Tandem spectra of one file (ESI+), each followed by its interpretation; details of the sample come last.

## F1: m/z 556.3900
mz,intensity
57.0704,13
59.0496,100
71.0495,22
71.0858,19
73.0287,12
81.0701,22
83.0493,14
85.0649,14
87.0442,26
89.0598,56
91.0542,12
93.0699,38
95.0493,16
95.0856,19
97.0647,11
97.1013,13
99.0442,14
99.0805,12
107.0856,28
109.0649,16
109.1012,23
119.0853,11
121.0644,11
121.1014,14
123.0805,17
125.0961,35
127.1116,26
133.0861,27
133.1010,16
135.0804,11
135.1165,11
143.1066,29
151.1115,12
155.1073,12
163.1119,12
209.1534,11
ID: Low-mass fragments fit 155.1073 C9H15O2+, 135.1165 C10H15+, 133.1010 C10H13+, 121.1014 C9H13+, 119.0853 C9H11+, 109.1012 C8H13+, 107.0856 C8H11+, 97.1013 C7H13+, 95.0856 C7H11+, 93.0699 C7H9+, 91.0542 C7H7+, 89.0598 C4H9O2+, 87.0442 C4H7O2+, 81.0701 C6H9+, 73.0287 C3H5O2+, 71.0858 C5H11+, 59.0496 C3H7O+, 57.0704 C4H9+. No formula scored well. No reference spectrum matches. Retention time: 4.1 min.

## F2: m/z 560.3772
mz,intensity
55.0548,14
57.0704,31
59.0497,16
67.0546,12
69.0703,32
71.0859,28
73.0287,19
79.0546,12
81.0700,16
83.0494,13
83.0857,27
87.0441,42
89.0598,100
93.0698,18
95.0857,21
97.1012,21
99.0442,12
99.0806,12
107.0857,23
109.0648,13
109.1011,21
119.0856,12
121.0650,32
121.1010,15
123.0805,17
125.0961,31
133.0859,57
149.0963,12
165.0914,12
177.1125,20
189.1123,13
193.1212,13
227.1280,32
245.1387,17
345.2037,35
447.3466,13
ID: Tentative composition C29H54NO9+. This scan alone may not settle the call. Estimated probability 0.73. Retention time: 4.1 min.
Peak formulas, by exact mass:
- 447.3466 C28H47O4+
- 245.1387 C12H21O5+
- 227.1280 C12H19O4+
- 193.1212 C12H17O2+
- 189.1123 C9H17O4+
- 177.1125 C8H17O4+
- 165.0914 C10H13O2+
- 149.0963 C10H13O+
- 133.0859 C6H13O3+
- 125.0961 C8H13O+
- 123.0805 C8H11O+
- 121.1010 C9H13+
- 121.0650 C8H9O+
- 119.0856 C9H11+
- 109.1011 C8H13+
- 109.0648 C7H9O+
- 107.0857 C8H11+
- 99.0806 C6H11O+
- 99.0442 C5H7O2+
- 97.1012 C7H13+
- 95.0857 C7H11+
- 93.0698 C7H9+
- 89.0598 C4H9O2+
- 87.0441 C4H7O2+
- 83.0857 C6H11+
- 83.0494 C5H7O+
- 81.0700 C6H9+
- 79.0546 C6H7+
- 73.0287 C3H5O2+
- 71.0859 C5H11+
- 69.0703 C5H9+
- 67.0546 C5H7+
- 59.0497 C3H7O+
- 57.0704 C4H9+
- 55.0548 C4H7+

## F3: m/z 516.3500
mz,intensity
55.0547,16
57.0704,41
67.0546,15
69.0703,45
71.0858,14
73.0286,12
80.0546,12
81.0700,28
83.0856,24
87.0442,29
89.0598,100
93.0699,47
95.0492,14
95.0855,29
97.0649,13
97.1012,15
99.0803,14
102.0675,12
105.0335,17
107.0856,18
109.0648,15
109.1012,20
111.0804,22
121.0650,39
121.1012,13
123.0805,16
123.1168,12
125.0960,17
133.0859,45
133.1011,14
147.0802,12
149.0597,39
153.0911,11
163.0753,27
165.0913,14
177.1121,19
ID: Tentative composition C27H50NO8+. Another ion of the same compound would help confirm this. Estimated probability 0.70. Retention time: 4.1 min.
Peak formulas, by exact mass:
- 165.0913 C10H13O2+
- 163.0753 C10H11O2+
- 153.0911 C9H13O2+
- 149.0597 C9H9O2+
- 147.0802 C10H11O+
- 133.1011 C10H13+
- 125.0960 C8H13O+
- 123.1168 C9H15+
- 123.0805 C8H11O+
- 121.1012 C9H13+
- 121.0650 C8H9O+
- 111.0804 C7H11O+
- 109.1012 C8H13+
- 109.0648 C7H9O+
- 107.0856 C8H11+
- 105.0335 C7H5O+
- 99.0803 C6H11O+
- 97.1012 C7H13+
- 97.0649 C6H9O+
- 95.0855 C7H11+
- 95.0492 C6H7O+
- 93.0699 C7H9+
- 87.0442 C4H7O2+
- 83.0856 C6H11+
- 81.0700 C6H9+
- 73.0286 C3H5O2+
- 71.0858 C5H11+
- 69.0703 C5H9+
- 67.0546 C5H7+
- 57.0704 C4H9+
- 55.0547 C4H7+

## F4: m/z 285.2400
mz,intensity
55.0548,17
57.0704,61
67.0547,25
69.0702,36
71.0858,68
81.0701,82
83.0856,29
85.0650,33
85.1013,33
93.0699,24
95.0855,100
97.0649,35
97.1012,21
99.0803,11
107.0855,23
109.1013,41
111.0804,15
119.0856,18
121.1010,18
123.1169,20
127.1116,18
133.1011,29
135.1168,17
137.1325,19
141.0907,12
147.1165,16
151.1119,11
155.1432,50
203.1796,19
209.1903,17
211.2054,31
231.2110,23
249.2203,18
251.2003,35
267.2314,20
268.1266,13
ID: Composition C17H33O3+; not identified further. This scan alone may not settle the call. Estimated probability 0.91. Retention time: 4.2 min.
Peak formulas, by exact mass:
- 267.2314 C17H31O2+
- 251.2003 C16H27O2+
- 249.2203 C17H29O+
- 231.2110 C17H27+
- 211.2054 C14H27O+
- 209.1903 C14H25O+
- 203.1796 C15H23+
- 155.1432 C10H19O+
- 151.1119 C10H15O+
- 147.1165 C11H15+
- 141.0907 C8H13O2+
- 137.1325 C10H17+
- 135.1168 C10H15+
- 133.1011 C10H13+
- 127.1116 C8H15O+
- 123.1169 C9H15+
- 121.1010 C9H13+
- 119.0856 C9H11+
- 111.0804 C7H11O+
- 109.1013 C8H13+
- 107.0855 C8H11+
- 99.0803 C6H11O+
- 97.1012 C7H13+
- 97.0649 C6H9O+
- 95.0855 C7H11+
- 93.0699 C7H9+
- 85.1013 C6H13+
- 85.0650 C5H9O+
- 83.0856 C6H11+
- 81.0701 C6H9+
- 71.0858 C5H11+
- 69.0702 C5H9+
- 67.0547 C5H7+
- 57.0704 C4H9+
- 55.0548 C4H7+

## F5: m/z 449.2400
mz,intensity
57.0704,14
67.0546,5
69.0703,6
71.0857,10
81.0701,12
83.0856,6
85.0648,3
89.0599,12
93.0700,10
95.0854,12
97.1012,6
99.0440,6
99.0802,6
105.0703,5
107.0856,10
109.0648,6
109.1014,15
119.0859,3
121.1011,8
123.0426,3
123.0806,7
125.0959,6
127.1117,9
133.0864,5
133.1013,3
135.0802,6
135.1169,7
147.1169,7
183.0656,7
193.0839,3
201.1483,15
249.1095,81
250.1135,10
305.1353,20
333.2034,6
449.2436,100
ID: Low-mass fragments fit 147.1169 C11H15+, 135.1169 C10H15+, 121.1011 C9H13+, 109.1014 C8H13+, 107.0856 C8H11+, 105.0703 C8H9+, 97.1012 C7H13+, 95.0854 C7H11+, 93.0700 C7H9+, 89.0599 C4H9O2+, 83.0856 C6H11+, 81.0701 C6H9+, 71.0857 C5H11+, 69.0703 C5H9+, 67.0546 C5H7+, 57.0704 C4H9+. No formula scored well. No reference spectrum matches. Retention time: 4.2 min.

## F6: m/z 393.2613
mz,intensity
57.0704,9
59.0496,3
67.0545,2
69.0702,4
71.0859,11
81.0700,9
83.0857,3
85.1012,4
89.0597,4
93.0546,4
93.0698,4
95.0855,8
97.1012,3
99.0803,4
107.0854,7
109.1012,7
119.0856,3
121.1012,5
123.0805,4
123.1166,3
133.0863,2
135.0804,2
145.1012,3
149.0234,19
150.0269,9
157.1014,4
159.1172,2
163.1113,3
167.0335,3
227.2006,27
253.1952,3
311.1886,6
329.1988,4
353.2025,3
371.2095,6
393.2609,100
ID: C21H38NaO5+; most likely C21H38O5 as [M+Na]+. No structure assigned. Estimated probability 0.79. Retention time: 4.2 min.
Peak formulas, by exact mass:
- 393.2609 precursor
- 253.1952 C19H25+
- 227.2006 C14H27O2+
- 163.1113 C11H15O+
- 159.1172 C12H15+
- 157.1014 C12H13+
- 145.1012 C11H13+
- 135.0804 C9H11O+
- 123.1166 C9H15+
- 123.0805 C8H11O+
- 121.1012 C9H13+
- 119.0856 C9H11+
- 109.1012 C8H13+
- 107.0854 C8H11+
- 99.0803 C6H11O+
- 97.1012 C7H13+
- 95.0855 C7H11+
- 93.0698 C7H9+
- 93.0546 C3H9O3+
- 85.1012 C6H13+
- 83.0857 C6H11+
- 81.0700 C6H9+
- 71.0859 C5H11+
- 69.0702 C5H9+
- 67.0545 C5H7+
- 59.0496 C3H7O+
- 57.0704 C4H9+

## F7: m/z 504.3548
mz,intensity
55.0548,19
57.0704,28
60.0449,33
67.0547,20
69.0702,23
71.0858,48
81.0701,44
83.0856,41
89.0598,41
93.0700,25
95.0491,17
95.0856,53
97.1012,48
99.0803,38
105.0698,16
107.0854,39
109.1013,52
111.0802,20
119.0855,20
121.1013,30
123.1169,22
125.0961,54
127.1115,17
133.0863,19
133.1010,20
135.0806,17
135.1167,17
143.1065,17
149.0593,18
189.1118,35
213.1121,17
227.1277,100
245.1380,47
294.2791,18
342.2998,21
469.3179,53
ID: Tentative composition C26H50NO8+. Estimated probability 0.81. Retention time: 4.2 min.
Peak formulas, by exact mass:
- 469.3179 C26H45O7+
- 342.2998 C20H40NO3+
- 294.2791 C19H36NO+
- 245.1380 C12H21O5+
- 227.1277 C12H19O4+
- 213.1121 C11H17O4+
- 189.1118 C9H17O4+
- 149.0593 C9H9O2+
- 143.1065 C8H15O2+
- 135.1167 C10H15+
- 135.0806 C9H11O+
- 133.1010 C10H13+
- 133.0863 C6H13O3+
- 127.1115 C8H15O+
- 125.0961 C8H13O+
- 123.1169 C9H15+
- 121.1013 C9H13+
- 119.0855 C9H11+
- 111.0802 C7H11O+
- 109.1013 C8H13+
- 107.0854 C8H11+
- 105.0698 C8H9+
- 99.0803 C6H11O+
- 97.1012 C7H13+
- 95.0856 C7H11+
- 95.0491 C6H7O+
- 93.0700 C7H9+
- 89.0598 C4H9O2+
- 83.0856 C6H11+
- 81.0701 C6H9+
- 71.0858 C5H11+
- 69.0702 C5H9+
- 67.0547 C5H7+
- 57.0704 C4H9+
- 55.0548 C4H7+

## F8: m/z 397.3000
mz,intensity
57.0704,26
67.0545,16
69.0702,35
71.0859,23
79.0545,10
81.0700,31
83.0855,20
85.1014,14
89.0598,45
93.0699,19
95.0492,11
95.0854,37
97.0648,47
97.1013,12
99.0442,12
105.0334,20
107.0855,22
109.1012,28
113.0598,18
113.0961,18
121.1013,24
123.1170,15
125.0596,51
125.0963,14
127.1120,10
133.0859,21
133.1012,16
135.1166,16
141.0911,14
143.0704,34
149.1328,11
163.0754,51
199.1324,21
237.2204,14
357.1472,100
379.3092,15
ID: Low-mass fragments fit 149.1328 C11H17+, 135.1166 C10H15+, 133.1012 C10H13+, 123.1170 C9H15+, 121.1013 C9H13+, 109.1012 C8H13+, 107.0855 C8H11+, 97.1013 C7H13+, 95.0854 C7H11+, 93.0699 C7H9+, 89.0598 C4H9O2+, 85.1014 C6H13+, 83.0855 C6H11+, 81.0700 C6H9+, 79.0545 C6H7+, 71.0859 C5H11+, 69.0702 C5H9+, 67.0545 C5H7+, 57.0704 C4H9+. No formula scored well. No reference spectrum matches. Retention time: 4.2 min.

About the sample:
Organism or sample type: Homo sapiens
MS platform: Q Exactive
Run details: time: day 6; method: C18 reverse phase, positive ESI, Q Exactive; extract: ethanol-water (9:1); material: arm skin swab
